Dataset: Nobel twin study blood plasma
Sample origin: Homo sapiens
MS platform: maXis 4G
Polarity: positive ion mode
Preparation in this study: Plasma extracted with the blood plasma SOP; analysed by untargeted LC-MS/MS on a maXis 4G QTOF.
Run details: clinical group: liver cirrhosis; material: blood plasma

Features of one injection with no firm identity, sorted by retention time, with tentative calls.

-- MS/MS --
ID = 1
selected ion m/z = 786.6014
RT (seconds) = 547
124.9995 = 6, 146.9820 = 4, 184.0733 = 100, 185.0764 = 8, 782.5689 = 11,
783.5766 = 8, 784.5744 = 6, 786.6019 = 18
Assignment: Ion formula C44H85NO8P+; adduct and structure open. Likely class: Glycerophospholipids. A better scan would help confirm this. Estimated probability 0.97.
Peaks: 124.9995 C2H6O4P+; 184.0733 C5H15NO4P+; 786.6019 C44H85NO8P+ precursor

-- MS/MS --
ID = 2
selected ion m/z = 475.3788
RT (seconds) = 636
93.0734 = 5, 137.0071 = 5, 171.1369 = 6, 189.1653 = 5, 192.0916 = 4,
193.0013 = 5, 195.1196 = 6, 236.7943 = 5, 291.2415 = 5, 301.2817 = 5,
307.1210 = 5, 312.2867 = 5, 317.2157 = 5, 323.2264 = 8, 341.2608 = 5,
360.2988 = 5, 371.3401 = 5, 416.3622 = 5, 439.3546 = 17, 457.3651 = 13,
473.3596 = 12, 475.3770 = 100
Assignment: Ion formula C30H51O4+; adduct and structure open.

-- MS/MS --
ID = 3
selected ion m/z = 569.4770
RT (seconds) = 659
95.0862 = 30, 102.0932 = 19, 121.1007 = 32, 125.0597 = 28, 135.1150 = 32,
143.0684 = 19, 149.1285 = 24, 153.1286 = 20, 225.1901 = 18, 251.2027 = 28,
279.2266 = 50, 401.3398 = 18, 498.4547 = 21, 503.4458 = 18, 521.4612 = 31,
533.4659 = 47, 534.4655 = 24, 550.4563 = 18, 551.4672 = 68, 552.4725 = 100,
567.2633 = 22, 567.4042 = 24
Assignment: Best ion formula, uncertain: C34H65O6+.

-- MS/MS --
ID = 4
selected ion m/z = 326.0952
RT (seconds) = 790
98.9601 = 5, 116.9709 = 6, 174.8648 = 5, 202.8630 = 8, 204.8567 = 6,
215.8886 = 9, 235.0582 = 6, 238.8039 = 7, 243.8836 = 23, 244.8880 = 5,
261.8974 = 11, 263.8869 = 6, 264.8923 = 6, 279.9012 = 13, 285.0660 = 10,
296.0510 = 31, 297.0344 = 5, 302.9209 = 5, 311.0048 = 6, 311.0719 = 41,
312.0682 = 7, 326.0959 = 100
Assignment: Best ion formula, uncertain: C17H16N3O2S+. A better scan would help confirm this.

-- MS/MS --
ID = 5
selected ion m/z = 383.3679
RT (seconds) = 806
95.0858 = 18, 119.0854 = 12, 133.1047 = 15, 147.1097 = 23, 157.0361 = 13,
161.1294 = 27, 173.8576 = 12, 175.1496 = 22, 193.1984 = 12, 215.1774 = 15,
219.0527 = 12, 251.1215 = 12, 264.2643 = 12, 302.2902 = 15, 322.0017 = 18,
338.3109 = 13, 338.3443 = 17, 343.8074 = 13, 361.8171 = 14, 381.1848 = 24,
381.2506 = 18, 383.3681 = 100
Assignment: Small ions: 119.0854 C9H11+, 95.0858 C7H11+.

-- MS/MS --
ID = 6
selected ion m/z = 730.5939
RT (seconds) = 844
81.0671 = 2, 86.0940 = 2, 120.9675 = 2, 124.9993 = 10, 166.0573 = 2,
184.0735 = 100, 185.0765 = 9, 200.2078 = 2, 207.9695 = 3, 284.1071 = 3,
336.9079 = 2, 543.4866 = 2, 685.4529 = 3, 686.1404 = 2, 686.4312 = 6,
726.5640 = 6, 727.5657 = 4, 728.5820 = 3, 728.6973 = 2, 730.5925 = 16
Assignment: Probably SM 36:2;O2, C41H81N2O6P, as [M+H]+. What was isolated is the M+1 isotope of that ion. Estimated probability 0.88.

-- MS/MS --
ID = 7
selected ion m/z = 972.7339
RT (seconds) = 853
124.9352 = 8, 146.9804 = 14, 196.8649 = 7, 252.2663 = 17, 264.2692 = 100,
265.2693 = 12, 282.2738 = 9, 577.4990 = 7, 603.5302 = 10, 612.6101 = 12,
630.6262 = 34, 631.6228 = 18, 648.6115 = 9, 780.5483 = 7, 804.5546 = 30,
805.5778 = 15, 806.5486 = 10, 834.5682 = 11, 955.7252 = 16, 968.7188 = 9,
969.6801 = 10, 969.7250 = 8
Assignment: Probably Hex2Cer 42:2;O2, C54H101NO13, as [M+H]+.

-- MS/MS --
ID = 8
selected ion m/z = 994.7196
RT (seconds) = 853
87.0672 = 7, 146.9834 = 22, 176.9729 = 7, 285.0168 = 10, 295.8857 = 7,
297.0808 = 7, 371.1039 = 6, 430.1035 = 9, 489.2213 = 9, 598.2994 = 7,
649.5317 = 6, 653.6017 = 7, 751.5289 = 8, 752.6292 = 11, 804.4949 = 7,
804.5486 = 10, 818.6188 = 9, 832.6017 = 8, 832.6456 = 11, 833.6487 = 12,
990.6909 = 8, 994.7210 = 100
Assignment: Best ion formula, uncertain: C54H101NNaO13+. This ion alone may not settle the call.

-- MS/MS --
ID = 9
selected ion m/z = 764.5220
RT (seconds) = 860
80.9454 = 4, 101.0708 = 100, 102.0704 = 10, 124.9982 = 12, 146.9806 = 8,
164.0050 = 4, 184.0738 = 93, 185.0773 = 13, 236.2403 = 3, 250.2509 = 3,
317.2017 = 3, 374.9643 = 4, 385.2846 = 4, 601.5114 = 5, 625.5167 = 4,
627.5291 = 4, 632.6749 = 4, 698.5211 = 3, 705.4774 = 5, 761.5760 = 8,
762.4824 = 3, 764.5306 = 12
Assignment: Ion formula C43H75NO8P+; adduct and structure open.
